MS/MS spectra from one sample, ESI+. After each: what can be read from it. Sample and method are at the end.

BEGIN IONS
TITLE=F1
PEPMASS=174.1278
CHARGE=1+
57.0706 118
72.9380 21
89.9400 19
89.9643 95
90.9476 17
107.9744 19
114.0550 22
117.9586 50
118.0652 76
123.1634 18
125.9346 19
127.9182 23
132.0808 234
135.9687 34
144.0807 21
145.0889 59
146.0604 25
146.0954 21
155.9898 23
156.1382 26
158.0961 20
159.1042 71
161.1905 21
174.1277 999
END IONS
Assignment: [M+H]+ of C12H15N; best candidate, uncertain: 2,2,4-Trimethyl-1,2-dihydroquinoline, CC1=CC(C)(C)Nc2ccccc21. RT 245 s.
Peak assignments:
  m/z 57.0706 C4H9+ (loss of C8H7N)
  m/z 118.0652 C8H8N+ (loss of C4H8)
  m/z 132.0808 C9H10N+ (loss of C3H6)
  m/z 144.0807 C10H10N+ (loss of C2H6)
  m/z 145.0889 C10H11N+•
  m/z 158.0961 C11H12N+ (loss of CH4)
  m/z 159.1042 C11H13N+•
  m/z 174.1277 precursor
Chance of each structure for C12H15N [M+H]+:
  2,2,4-Trimethyl-1,2-dihydroquinoline, CC1=CC(C)(C)Nc2ccccc21 59%
  3-tert-butyl-1H-indole, CC(C)(C)c1c[nH]c2ccccc12 6%
  2-tert-butyl-3H-indole, CC(C)(C)C1=Nc2ccccc2C1 4%
  other 31%

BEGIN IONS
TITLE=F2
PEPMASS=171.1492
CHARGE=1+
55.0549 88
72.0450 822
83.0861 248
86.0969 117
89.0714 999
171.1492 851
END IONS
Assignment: Ion C9H19N2O+, likely [M+H]+ of C9H18N2O; structure open. RT 252 s.
Peak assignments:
  m/z 55.0549 C4H7+ (loss of C5H12N2O)
  m/z 72.0450 C3H6NO+ (loss of C6H13N)
  m/z 83.0861 C6H11+ (loss of C3H8N2O)
  m/z 86.0969 C5H12N+ (loss of C4H7NO)
  m/z 89.0714 C3H9N2O+ (loss of C6H10)
  m/z 171.1492 precursor
Chance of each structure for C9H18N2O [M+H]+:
  3-Cyclohexyl-1,1-dimethylurea, CN(C)C(=O)NC1CCCCC1 28%
  other 72%

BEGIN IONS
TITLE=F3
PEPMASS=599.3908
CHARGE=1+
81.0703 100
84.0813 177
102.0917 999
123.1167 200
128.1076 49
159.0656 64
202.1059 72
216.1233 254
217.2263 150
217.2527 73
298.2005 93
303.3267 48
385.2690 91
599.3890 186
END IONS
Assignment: Low-mass fragments fit 159.0656 C7H11O4+, 102.0917 C5H12NO+, 84.0813 C5H10N+, 81.0703 C6H9+. Often a marker: 84.0813 (lysine or pipecolate immonium); isomers are possible. RT 228 s.

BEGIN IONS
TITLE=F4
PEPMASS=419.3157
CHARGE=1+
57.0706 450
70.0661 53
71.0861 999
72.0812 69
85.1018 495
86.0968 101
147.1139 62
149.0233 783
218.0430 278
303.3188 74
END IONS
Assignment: Low-mass fragments fit 149.0233 C8H5O3+, 86.0968 C5H12N+, 85.1018 C6H13+, 72.0812 C4H10N+, 71.0861 C5H11+. Often a marker: 149.0233 (phthalate); isomers are possible. RT 214 s.

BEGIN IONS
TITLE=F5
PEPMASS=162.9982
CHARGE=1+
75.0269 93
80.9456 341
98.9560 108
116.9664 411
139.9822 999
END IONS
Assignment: Reads as inorganic or metal-containing ion. RT 231 s.

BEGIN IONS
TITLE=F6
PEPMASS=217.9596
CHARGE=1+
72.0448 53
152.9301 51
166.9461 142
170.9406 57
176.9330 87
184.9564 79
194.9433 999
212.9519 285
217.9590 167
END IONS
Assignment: Reads as inorganic or metal-containing ion. RT 215 s.

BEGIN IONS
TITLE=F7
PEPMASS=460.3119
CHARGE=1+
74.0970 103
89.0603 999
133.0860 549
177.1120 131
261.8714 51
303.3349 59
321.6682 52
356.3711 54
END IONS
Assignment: Best ion formula, uncertain: C20H46NO10+. RT 263 s.
Peak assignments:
  m/z 89.0603 C4H9O2+
  m/z 133.0860 C6H13O3+
  m/z 177.1120 C8H17O4+
Chance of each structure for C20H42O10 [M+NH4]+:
  CC(C)(C)OOCCOCCOCCOCCOCCOCCOCCOCCO (in silico) 10%
  PEG-10EO, CCOCCOCCOCCOCCOCCOCCOCCOCCOCCO 4%
  other 86%

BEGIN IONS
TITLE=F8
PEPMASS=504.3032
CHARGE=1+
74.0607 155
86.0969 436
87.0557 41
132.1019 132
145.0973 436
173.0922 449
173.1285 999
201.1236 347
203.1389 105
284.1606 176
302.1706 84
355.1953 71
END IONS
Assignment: Ion C22H42N5O8+, likely [M+H]+ of C22H41N5O8; structure open. Likely class: Carboxylic acids and derivatives. RT 248 s.
Peak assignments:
  m/z 74.0607 C3H8NO+
  m/z 86.0969 C5H12N+
  m/z 87.0557 C3H7N2O+
  m/z 132.1019 C6H14NO2+
  m/z 145.0973 C6H13N2O2+
  m/z 173.0922 C7H13N2O3+
  m/z 173.1285 C8H17N2O2+
  m/z 201.1236 C9H17N2O3+
  m/z 203.1389 C9H19N2O3+
  m/z 284.1606 C13H22N3O4+
Chance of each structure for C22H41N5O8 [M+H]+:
  CCC(C)C(NC(=O)C(NC(=O)C(C)NC(=O)C(NC(=O)C(N)CO)C(C)CC)C(C)O)C(=O)O 38%
  CCC(C)C(NC(=O)C(N)CO)C(=O)NC(C)C(=O)NC(C(=O)NC(CC(C)C)C(=O)O)C(C)O (in silico) 4%
  other 58%

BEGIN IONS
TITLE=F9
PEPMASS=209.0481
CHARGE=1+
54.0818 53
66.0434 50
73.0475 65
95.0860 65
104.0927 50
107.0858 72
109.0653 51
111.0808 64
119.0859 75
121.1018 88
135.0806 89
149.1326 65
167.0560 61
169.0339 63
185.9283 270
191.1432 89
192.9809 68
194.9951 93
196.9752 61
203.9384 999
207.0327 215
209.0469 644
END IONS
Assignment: Reads as inorganic or metal-containing ion. RT 248 s.

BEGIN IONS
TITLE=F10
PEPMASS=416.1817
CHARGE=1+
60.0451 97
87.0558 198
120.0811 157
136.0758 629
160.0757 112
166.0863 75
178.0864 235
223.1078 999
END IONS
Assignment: Likely Ser-Tyr-Phe, NC(CO)C(=O)NC(Cc1ccc(O)cc1)C(=O)NC(Cc1ccccc1)C(=O)O or a close isomer (C21H25N3O6, [M+H]+). RT 260 s.
Peak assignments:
  m/z 60.0451 C2H6NO+
  m/z 87.0558 C3H7N2O+
  m/z 120.0811 C8H10N+
  m/z 136.0758 C8H10NO+
  m/z 160.0757 C10H10NO+
  m/z 166.0863 C9H12NO2+
  m/z 178.0864 C10H12NO2+
  m/z 223.1078 C11H15N2O3+ (loss of C10H11NO3)
Chance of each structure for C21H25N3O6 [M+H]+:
  Ser-Tyr-Phe, NC(CO)C(=O)NC(Cc1ccc(O)cc1)C(=O)NC(Cc1ccccc1)C(=O)O 72%
  Ser-Phe-Tyr, NC(CO)C(=O)NC(Cc1ccccc1)C(=O)NC(Cc1ccc(O)cc1)C(=O)O 3%
  other 25%

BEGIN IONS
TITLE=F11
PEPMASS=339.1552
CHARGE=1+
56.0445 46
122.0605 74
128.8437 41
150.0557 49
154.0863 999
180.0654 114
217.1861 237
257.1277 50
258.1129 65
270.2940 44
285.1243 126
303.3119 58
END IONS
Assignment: Best ion formula, uncertain: C16H23N2O6+. RT 261 s.
Peak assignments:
  m/z 122.0605 C7H8NO+
  m/z 150.0557 C8H8NO2+ (loss of C8H15NO4)
  m/z 154.0863 C8H12NO2+ (loss of C8H11NO4)
  m/z 180.0654 C9H10NO3+ (loss of C7H13NO3)
  m/z 258.1129 C15H16NO3+ (loss of CH7NO3)
  m/z 285.1243 C16H17N2O3+ (loss of 3 H2O)

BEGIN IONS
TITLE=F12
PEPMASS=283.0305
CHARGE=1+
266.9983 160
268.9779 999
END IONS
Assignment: Reads as inorganic or metal-containing ion. RT 263 s.

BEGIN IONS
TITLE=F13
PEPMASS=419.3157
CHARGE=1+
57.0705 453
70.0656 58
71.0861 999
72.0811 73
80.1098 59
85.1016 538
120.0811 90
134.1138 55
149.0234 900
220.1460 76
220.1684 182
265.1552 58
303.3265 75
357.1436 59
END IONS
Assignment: Ranked ion formulas (unconfirmed): C26H43O4+ (59% of fragment height). The first would be C26H42O4 as [M+H]+. If C26H43O4+: peaks explained: 149.0234 C8H5O3+, 85.1016 C6H13+, 71.0861 C5H11+, 57.0705 C4H9+. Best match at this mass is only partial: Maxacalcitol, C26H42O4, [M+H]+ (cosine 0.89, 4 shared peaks). RT 240 s.

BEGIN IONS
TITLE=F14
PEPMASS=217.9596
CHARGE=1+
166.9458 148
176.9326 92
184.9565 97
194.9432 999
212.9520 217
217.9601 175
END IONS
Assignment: Reads as inorganic or metal-containing ion. RT 236 s.

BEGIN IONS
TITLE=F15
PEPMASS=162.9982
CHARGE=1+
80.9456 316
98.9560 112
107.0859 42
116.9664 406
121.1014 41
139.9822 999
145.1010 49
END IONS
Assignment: Reads as inorganic or metal-containing ion. RT 254 s.

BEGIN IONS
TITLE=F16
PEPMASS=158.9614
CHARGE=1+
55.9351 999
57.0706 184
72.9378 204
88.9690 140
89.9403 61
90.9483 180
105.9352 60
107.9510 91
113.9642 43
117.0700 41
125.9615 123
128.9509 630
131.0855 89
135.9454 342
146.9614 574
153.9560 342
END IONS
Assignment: Reads as inorganic or metal-containing ion. RT 227 s.

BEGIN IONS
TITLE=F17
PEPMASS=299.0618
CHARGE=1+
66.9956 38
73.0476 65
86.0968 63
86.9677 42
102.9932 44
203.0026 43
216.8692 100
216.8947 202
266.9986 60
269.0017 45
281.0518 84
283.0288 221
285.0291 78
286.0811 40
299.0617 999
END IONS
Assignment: Losses from the precursor: H2O to 281.0518. Low-mass fragments fit 86.0968 C5H12N+. Often a marker: 86.0968 (leucine or isoleucine immonium); isomers are possible. RT 208 s.

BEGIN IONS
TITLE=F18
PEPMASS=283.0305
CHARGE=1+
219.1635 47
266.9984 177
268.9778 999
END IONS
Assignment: Reads as inorganic or metal-containing ion. RT 229 s.

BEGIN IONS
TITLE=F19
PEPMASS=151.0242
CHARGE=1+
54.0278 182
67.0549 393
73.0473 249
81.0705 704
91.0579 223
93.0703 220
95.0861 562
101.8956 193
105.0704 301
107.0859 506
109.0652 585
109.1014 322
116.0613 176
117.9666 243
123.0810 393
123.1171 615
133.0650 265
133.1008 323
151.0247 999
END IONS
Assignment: Not annotated. RT 225 s.

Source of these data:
Source: Synechococcus sp. PCC 7502
Mass spectrometer: Q Exactive HF
Study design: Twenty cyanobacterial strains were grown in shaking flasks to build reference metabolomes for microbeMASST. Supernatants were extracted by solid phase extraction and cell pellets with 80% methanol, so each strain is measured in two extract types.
Setting: shaking flask culture
Extract: solid phase extraction
Material: culture supernatant
Study: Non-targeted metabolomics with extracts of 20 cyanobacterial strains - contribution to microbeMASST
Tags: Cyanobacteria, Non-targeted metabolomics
